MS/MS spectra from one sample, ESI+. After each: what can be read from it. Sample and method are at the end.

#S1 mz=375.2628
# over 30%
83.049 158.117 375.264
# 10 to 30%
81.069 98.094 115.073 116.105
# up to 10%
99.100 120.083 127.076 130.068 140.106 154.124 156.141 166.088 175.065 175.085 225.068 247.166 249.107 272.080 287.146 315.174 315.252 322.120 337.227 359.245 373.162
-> Tentative formulas, best first: C22H35N2O3+, score 0.14. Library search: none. Observed at 3.8 min.

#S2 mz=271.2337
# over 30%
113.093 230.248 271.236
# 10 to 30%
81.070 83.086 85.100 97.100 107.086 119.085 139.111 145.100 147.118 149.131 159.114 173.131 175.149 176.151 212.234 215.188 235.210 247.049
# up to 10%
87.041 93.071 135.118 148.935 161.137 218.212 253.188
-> Formula: undetermined. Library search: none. Observed at 6.0 min.

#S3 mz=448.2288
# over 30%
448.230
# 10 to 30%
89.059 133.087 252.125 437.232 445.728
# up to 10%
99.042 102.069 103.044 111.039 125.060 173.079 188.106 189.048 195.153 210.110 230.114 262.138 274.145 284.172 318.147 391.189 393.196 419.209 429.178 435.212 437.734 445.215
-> By mass alone: 125.060 C7H9O2+, 89.059 C4H9O2+. Often a marker: 89.059 (polyethylene glycol unit); isomers are possible. Formula: undetermined. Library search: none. Observed at 3.3 min.

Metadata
Organism: Homo sapiens
Instrument: maXis
Study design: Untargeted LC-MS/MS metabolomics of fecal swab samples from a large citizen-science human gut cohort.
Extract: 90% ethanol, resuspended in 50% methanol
Clinical group: unhealthy (not otherwise specified)
Material: feces
Title: AmericanGut3K dataset
Accession: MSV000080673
